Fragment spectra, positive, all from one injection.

{"spectrum": "S1", "precursor": 265.2530, "productMz": [67.0543, 81.0707, 95.0854, 97.1018, 109.1016, 121.1012, 135.1167, 247.2428, 265.2527], "relInt": [5, 15, 25, 11, 11, 12, 11, 28, 100], "assignment": ["C5H7+", "C6H9+", "C7H11+", "C7H13+", "C8H13+", "C9H13+", "C10H15+", "C18H31+", "precursor"]}
Interpretation: Ion C18H33O+, likely [M+H-H2O]+ of C18H34O2; structure open. Observed at 962 s.

{"spectrum": "S2", "precursor": 654.3315, "productMz": [147.1171, 239.0482, 337.0240, 393.0870, 525.1802, 581.2430, 637.3045], "relInt": [8, 5, 25, 34, 23, 37, 100], "assignment": ["C11H15+", "", "C11H15O8P2+", "C15H23O8P2+", "C25H35O8P2+", "C29H43O8P2+", "C33H51O8P2+"]}
Interpretation: Tentatively CC(C)(C)c1ccc(OP2(=O)OCC3(CO2)COP(=O)(Oc2ccc(C(C)(C)C)cc2C(C)(C)C)OC3)c(C(C)(C)C)c1 (C33H50O8P2, [M+NH4]+). Observed at 955 s.
Possible structures for C33H50O8P2 [M+NH4]+ (probability): CC(C)(C)c1ccc(OP2(=O)OCC3(CO2)COP(=O)(Oc2ccc(C(C)(C)C)cc2C(C)(C)C)OC3)c(C(C)(C)C)c1, p=0.62; something else, p=0.38

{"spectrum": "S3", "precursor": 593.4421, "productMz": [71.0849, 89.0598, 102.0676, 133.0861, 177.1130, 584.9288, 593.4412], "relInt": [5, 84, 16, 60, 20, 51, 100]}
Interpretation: By mass alone: 133.0861 C6H13O3+, 89.0598 C4H9O2+, 71.0849 C5H11+. Possible markers: 133.0861 (polyethylene glycol unit), 89.0598 (polyethylene glycol unit). No confident formula. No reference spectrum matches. Observed at 1026 s.

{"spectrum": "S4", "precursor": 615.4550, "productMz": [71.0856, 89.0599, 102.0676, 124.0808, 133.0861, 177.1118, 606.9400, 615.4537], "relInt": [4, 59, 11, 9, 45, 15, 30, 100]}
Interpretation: By mass alone: 133.0861 C6H13O3+, 89.0599 C4H9O2+, 71.0856 C5H11+. Possible markers: 133.0861 (polyethylene glycol unit), 89.0599 (polyethylene glycol unit). No confident formula. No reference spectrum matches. Observed at 1022 s.

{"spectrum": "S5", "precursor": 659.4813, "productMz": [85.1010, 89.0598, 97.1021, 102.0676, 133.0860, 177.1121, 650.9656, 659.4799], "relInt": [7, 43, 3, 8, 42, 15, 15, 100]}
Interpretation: By mass alone: 133.0860 C6H13O3+, 89.0598 C4H9O2+, 85.1010 C6H13+. Possible markers: 133.0860 (polyethylene glycol unit), 89.0598 (polyethylene glycol unit). No confident formula. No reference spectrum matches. Observed at 1013 s.

{"spectrum": "S6", "precursor": 637.3056, "productMz": [83.0493, 133.1012, 147.1172, 189.1646, 239.0476, 337.0240, 393.0872, 525.1806, 581.2429, 637.3052], "relInt": [4, 3, 20, 4, 10, 59, 49, 16, 24, 100], "assignment": ["C5H7O+", "C10H13+", "C11H15+", "C14H21+", "C11H12O4P+", "C11H15O8P2+", "C15H23O8P2+", "C25H35O8P2+", "C29H43O8P2+", "precursor"]}
Interpretation: Tentatively CC(C)(C)c1ccc(OP2(=O)OCC3(CO2)COP(=O)(Oc2ccc(C(C)(C)C)cc2C(C)(C)C)OC3)c(C(C)(C)C)c1 (C33H50O8P2, [M+H]+). This scan alone may not settle the call. Observed at 953 s.
Possible structures for C33H50O8P2 [M+H]+ (probability): CC(C)(C)c1ccc(OP2(=O)OCC3(CO2)COP(=O)(Oc2ccc(C(C)(C)C)cc2C(C)(C)C)OC3)c(C(C)(C)C)c1, p=0.60; something else, p=0.40

{"spectrum": "S7", "precursor": 336.3263, "productMz": [69.0698, 81.0699, 83.0858, 95.0859, 97.1014, 100.0760, 109.1013, 114.0916, 121.1016, 123.1169, 135.1172, 137.1328, 147.1178, 184.1700, 240.2324, 301.2888, 319.2994, 336.3265], "relInt": [20, 55, 49, 65, 35, 14, 44, 12, 17, 21, 16, 10, 10, 8, 9, 23, 100, 98], "assignment": ["C5H9+", "C6H9+", "C6H11+", "C7H11+", "C7H13+", "C5H10NO+", "C8H13+", "C6H12NO+", "C9H13+", "C9H15+", "C10H15+", "C10H17+", "C11H15+", "C11H22NO+", "C15H30NO+", "C22H37+", "C22H39O+", "precursor"]}
Interpretation: Ion C22H42NO+, likely [M+H]+ of C22H41NO; structure open. Observed at 997 s.

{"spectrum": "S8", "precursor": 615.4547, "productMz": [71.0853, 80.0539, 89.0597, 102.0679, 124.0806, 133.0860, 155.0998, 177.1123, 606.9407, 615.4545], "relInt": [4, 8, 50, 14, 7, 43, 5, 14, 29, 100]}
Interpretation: By mass alone: 133.0860 C6H13O3+, 89.0597 C4H9O2+, 71.0853 C5H11+. Possible markers: 133.0860 (polyethylene glycol unit), 89.0597 (polyethylene glycol unit). No confident formula. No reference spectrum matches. Observed at 1019 s.

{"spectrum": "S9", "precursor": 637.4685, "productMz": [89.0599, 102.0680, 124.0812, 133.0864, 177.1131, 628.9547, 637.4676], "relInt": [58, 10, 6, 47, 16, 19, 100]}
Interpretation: By mass alone: 133.0864 C6H13O3+, 89.0599 C4H9O2+. Possible markers: 133.0864 (polyethylene glycol unit), 89.0599 (polyethylene glycol unit). No confident formula. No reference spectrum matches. Observed at 1017 s.

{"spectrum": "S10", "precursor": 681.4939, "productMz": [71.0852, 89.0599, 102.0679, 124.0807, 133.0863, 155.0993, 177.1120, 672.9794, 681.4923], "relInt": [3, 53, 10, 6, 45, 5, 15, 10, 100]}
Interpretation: By mass alone: 133.0863 C6H13O3+, 89.0599 C4H9O2+, 71.0852 C5H11+. Possible markers: 133.0863 (polyethylene glycol unit), 89.0599 (polyethylene glycol unit). No confident formula. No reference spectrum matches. Observed at 1010 s.

{"spectrum": "S11", "precursor": 310.3105, "productMz": [69.0697, 81.0700, 83.0857, 86.0606, 95.0856, 97.1012, 109.1013, 114.0917, 135.1169, 142.1228, 156.1391, 170.1535, 184.1697, 198.1851, 226.2177, 275.2735, 293.2840, 310.3105], "relInt": [5, 6, 12, 3, 8, 11, 5, 6, 5, 3, 2, 2, 2, 2, 3, 12, 19, 100], "assignment": ["C5H9+", "C6H9+", "C6H11+", "C4H8NO+", "C7H11+", "C7H13+", "C8H13+", "C6H12NO+", "C10H15+", "C8H16NO+", "C9H18NO+", "C10H20NO+", "C11H22NO+", "C12H24NO+", "C14H28NO+", "C20H35+", "C20H37O+", "precursor"]}
Interpretation: Ion C20H40NO+, likely [M+H]+ of C20H39NO; structure open. Observed at 976 s.

{"spectrum": "S12", "precursor": 285.2789, "productMz": [71.0856, 83.0862, 89.0602, 95.0863, 97.1011, 103.0753, 117.0913, 125.0963, 139.1122, 153.1274, 187.1687, 285.2788], "relInt": [9, 12, 14, 9, 6, 16, 4, 4, 3, 3, 5, 100], "assignment": ["C5H11+", "C6H11+", "", "C7H11+", "C7H13+", "C5H11O2+", "C6H13O2+", "C8H13O+", "C9H15O+", "C10H17O+", "C11H23O2+", "precursor"]}
Interpretation: Tentatively stearic acid, CCCCCCCCCCCCCCCCCC(=O)O or a related isomer (C18H36O2, [M+H]+). Class: Fatty Acyls. Observed at 1034 s.
Possible structures for C18H36O2 [M+H]+ (probability): stearic acid, CCCCCCCCCCCCCCCCCC(=O)O, p=0.53; 7,15-dimethylhexadecanoic acid, CC(C)CCCCCCCC(C)CCCCCC(=O)O, p=0.03; 10,15-dimethylhexadecanoic acid, CC(C)CCCCC(C)CCCCCCCCC(=O)O, p=0.03; something else, p=0.41

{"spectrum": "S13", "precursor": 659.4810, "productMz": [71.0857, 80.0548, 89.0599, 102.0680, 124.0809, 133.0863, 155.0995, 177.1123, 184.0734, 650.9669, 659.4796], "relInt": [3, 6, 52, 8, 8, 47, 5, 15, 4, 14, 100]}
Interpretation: By mass alone: 133.0863 C6H13O3+, 89.0599 C4H9O2+, 71.0857 C5H11+. Possible markers: 133.0863 (polyethylene glycol unit), 89.0599 (polyethylene glycol unit). No confident formula. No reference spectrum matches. Observed at 1014 s.

{"spectrum": "S14", "precursor": 654.3306, "productMz": [147.1172, 239.0476, 337.0237, 393.0867, 525.1813, 581.2429, 637.3048], "relInt": [6, 6, 27, 34, 21, 36, 100], "assignment": ["C11H15+", "C11H12O4P+", "C11H15O8P2+", "C15H23O8P2+", "C25H35O8P2+", "C29H43O8P2+", "C33H51O8P2+"]}
Interpretation: Tentatively CC(C)(C)c1ccc(OP2(=O)OCC3(CO2)COP(=O)(Oc2ccc(C(C)(C)C)cc2C(C)(C)C)OC3)c(C(C)(C)C)c1 (C33H50O8P2, [M+NH4]+). Observed at 953 s.
Possible structures for C33H50O8P2 [M+NH4]+ (probability): CC(C)(C)c1ccc(OP2(=O)OCC3(CO2)COP(=O)(Oc2ccc(C(C)(C)C)cc2C(C)(C)C)OC3)c(C(C)(C)C)c1, p=0.66; something else, p=0.34

{"spectrum": "S15", "precursor": 474.3132, "productMz": [147.1170, 174.0318, 250.0633, 306.1258, 362.1882, 418.2505, 474.3127], "relInt": [4, 4, 83, 100, 52, 33, 41], "assignment": ["C11H15+", "C6H9NO3P+", "C12H13NO3P+", "C16H21NO3P+", "C20H29NO3P+", "C24H37NO3P+", "precursor"]}
Interpretation: Tentative composition C28H45NO3P+. Observed at 979 s.
Possible structures for C28H44NO3P [M+H]+ (probability): CC(C)(C)c1ccc(OP(N)(=O)Oc2ccc(C(C)(C)C)cc2C(C)(C)C)c(C(C)(C)C)c1 (in silico), p=0.18; something else, p=0.82

{"spectrum": "S16", "precursor": 637.3058, "productMz": [83.0487, 147.1169, 163.0151, 239.0480, 337.0242, 393.0869, 525.1808, 581.2427, 637.3044], "relInt": [6, 24, 5, 11, 65, 47, 20, 26, 100], "assignment": ["C5H7O+", "C11H15+", "C5H8O4P+", "C11H12O4P+", "C11H15O8P2+", "C15H23O8P2+", "C25H35O8P2+", "C29H43O8P2+", "precursor"]}
Interpretation: Tentatively CC(C)(C)c1ccc(OP2(=O)OCC3(CO2)COP(=O)(Oc2ccc(C(C)(C)C)cc2C(C)(C)C)OC3)c(C(C)(C)C)c1 (C33H50O8P2, [M+H]+). Observed at 954 s.
Possible structures for C33H50O8P2 [M+H]+ (probability): CC(C)(C)c1ccc(OP2(=O)OCC3(CO2)COP(=O)(Oc2ccc(C(C)(C)C)cc2C(C)(C)C)OC3)c(C(C)(C)C)c1, p=0.63; something else, p=0.37

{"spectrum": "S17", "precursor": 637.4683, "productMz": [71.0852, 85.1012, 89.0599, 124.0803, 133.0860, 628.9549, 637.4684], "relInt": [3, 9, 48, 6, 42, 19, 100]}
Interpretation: By mass alone: 133.0860 C6H13O3+, 89.0599 C4H9O2+, 85.1012 C6H13+, 71.0852 C5H11+. Possible markers: 133.0860 (polyethylene glycol unit), 89.0599 (polyethylene glycol unit). No confident formula. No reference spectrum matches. Observed at 1015 s.

{"spectrum": "S18", "precursor": 307.2632, "productMz": [67.0543, 79.0545, 81.0700, 93.0701, 95.0857, 107.0857, 109.1015, 121.1014, 123.1174, 131.0859, 135.1172, 149.0965, 167.1071, 181.1229, 195.1378, 271.2423, 289.2536, 307.2631], "relInt": [17, 34, 70, 51, 65, 43, 28, 41, 12, 20, 18, 16, 16, 14, 11, 13, 16, 100], "assignment": ["C5H7+", "C6H7+", "C6H9+", "C7H9+", "C7H11+", "C8H11+", "C8H13+", "C9H13+", "C9H15+", "C10H11+", "C10H15+", "C10H13O+", "C10H15O2+", "C11H17O2+", "C12H19O2+", "C20H31+", "C20H33O+", "precursor"]}
Interpretation: A weak lead: FA 20:3, C20H34O2, [M+H]+. Observed at 951 s.

{"spectrum": "S19", "precursor": 257.2477, "productMz": [83.0858, 89.0601, 97.1009, 103.0753, 257.2477], "relInt": [9, 18, 5, 19, 100], "assignment": ["C6H11+", "", "C7H13+", "C5H11O2+", "precursor"]}
Interpretation: Tentatively Ethyl myristate, CCCCCCCCCCCCCC(=O)OCC or a related isomer (C16H32O2, [M+H]+). Observed at 959 s.
Possible structures for C16H32O2 [M+H]+ (probability): Ethyl myristate, CCCCCCCCCCCCCC(=O)OCC, p=0.38; Palmitic acid, CCCCCCCCCCCCCCCC(=O)O, p=0.22; Methyl pentadecanoate, CCCCCCCCCCCCCCC(=O)OC, p=0.09; something else, p=0.31

{"spectrum": "S20", "precursor": 654.3322, "productMz": [147.1173, 239.0475, 295.1098, 337.0244, 393.0872, 525.1799, 581.2432, 637.3047], "relInt": [14, 8, 5, 42, 53, 30, 49, 100], "assignment": ["C11H15+", "C11H12O4P+", "C15H20O4P+", "C11H15O8P2+", "C15H23O8P2+", "C25H35O8P2+", "C29H43O8P2+", "C33H51O8P2+"]}
Interpretation: Tentatively CC(C)(C)c1ccc(OP2(=O)OCC3(CO2)COP(=O)(Oc2ccc(C(C)(C)C)cc2C(C)(C)C)OC3)c(C(C)(C)C)c1 (C33H50O8P2, [M+NH4]+). Observed at 954 s.
Possible structures for C33H50O8P2 [M+NH4]+ (probability): CC(C)(C)c1ccc(OP2(=O)OCC3(CO2)COP(=O)(Oc2ccc(C(C)(C)C)cc2C(C)(C)C)OC3)c(C(C)(C)C)c1, p=0.66; something else, p=0.34

{"spectrum": "S21", "precursor": 491.3401, "productMz": [250.0627, 306.1255, 362.1879, 418.2505, 474.3127], "relInt": [33, 84, 100, 19, 91], "assignment": ["C12H13NO3P+", "C16H21NO3P+", "C20H29NO3P+", "C24H37NO3P+", "C28H45NO3P+"]}
Interpretation: Tentative composition C28H48N2O3P+. This ion alone may not settle the call. Observed at 976 s.

{"spectrum": "S22", "precursor": 474.3132, "productMz": [250.0630, 306.1255, 362.1880, 418.2503, 474.3128], "relInt": [79, 100, 62, 54, 64], "assignment": ["C12H13NO3P+", "C16H21NO3P+", "C20H29NO3P+", "C24H37NO3P+", "precursor"]}
Interpretation: Tentative composition C28H45NO3P+. Class: Benzene and substituted derivatives. Observed at 976 s.
Possible structures for C28H44NO3P [M+H]+ (probability): CC(C)(C)c1ccc(OP(N)(=O)Oc2ccc(C(C)(C)C)cc2C(C)(C)C)c(C(C)(C)C)c1 (in silico), p=0.18; something else, p=0.82

{"spectrum": "S23", "precursor": 310.3105, "productMz": [69.0694, 83.0856, 95.0855, 97.1012, 111.0803, 121.1012, 125.0961, 135.1169, 142.1231, 156.1378, 170.1538, 198.1859, 226.2170, 275.2740, 293.2834, 310.3106], "relInt": [4, 12, 7, 13, 5, 5, 3, 5, 3, 3, 2, 2, 2, 12, 20, 100], "assignment": ["C5H9+", "C6H11+", "C7H11+", "C7H13+", "C7H11O+", "C9H13+", "C8H13O+", "C10H15+", "C8H16NO+", "C9H18NO+", "C10H20NO+", "C12H24NO+", "C14H28NO+", "C20H35+", "C20H37O+", "precursor"]}
Interpretation: Likely the lipid FA 20:1 amide (C20H39NO, [M+H]+). Observed at 975 s.

{"spectrum": "S24", "precursor": 637.3052, "productMz": [83.0490, 147.1169, 163.0156, 189.1647, 239.0469, 337.0237, 393.0872, 525.1798, 581.2432, 637.3053], "relInt": [7, 20, 4, 3, 11, 58, 44, 16, 26, 100], "assignment": ["C5H7O+", "C11H15+", "C5H8O4P+", "C14H21+", "C11H12O4P+", "C11H15O8P2+", "C15H23O8P2+", "C25H35O8P2+", "C29H43O8P2+", "precursor"]}
Interpretation: Tentatively CC(C)(C)c1ccc(OP2(=O)OCC3(CO2)COP(=O)(Oc2ccc(C(C)(C)C)cc2C(C)(C)C)OC3)c(C(C)(C)C)c1 (C33H50O8P2, [M+H]+). Observed at 956 s.
Possible structures for C33H50O8P2 [M+H]+ (probability): CC(C)(C)c1ccc(OP2(=O)OCC3(CO2)COP(=O)(Oc2ccc(C(C)(C)C)cc2C(C)(C)C)OC3)c(C(C)(C)C)c1, p=0.63; something else, p=0.37

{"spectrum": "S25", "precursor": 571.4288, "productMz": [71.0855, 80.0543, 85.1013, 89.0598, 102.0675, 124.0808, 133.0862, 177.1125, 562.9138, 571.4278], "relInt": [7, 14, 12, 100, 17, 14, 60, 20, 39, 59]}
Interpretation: By mass alone: 133.0862 C6H13O3+, 89.0598 C4H9O2+, 85.1013 C6H13+, 71.0855 C5H11+. Possible markers: 133.0862 (polyethylene glycol unit), 89.0598 (polyethylene glycol unit). No confident formula. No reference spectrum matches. Observed at 1029 s.

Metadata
Source: Mus musculus
Instrument: impact II
Preparation in this study: Extracts of adherent cells and conditioned media analysed by LC-MS/MS on a Bruker impact II qTOF.
Study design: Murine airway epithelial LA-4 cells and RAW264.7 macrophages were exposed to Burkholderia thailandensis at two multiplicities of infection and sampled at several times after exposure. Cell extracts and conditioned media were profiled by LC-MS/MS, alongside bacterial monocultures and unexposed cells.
This injection: strain: RAW264.7; dose: MOI 200; time: 24 h post exposure; material: conditioned medium; treatment: exposed to B. thailandensis
Data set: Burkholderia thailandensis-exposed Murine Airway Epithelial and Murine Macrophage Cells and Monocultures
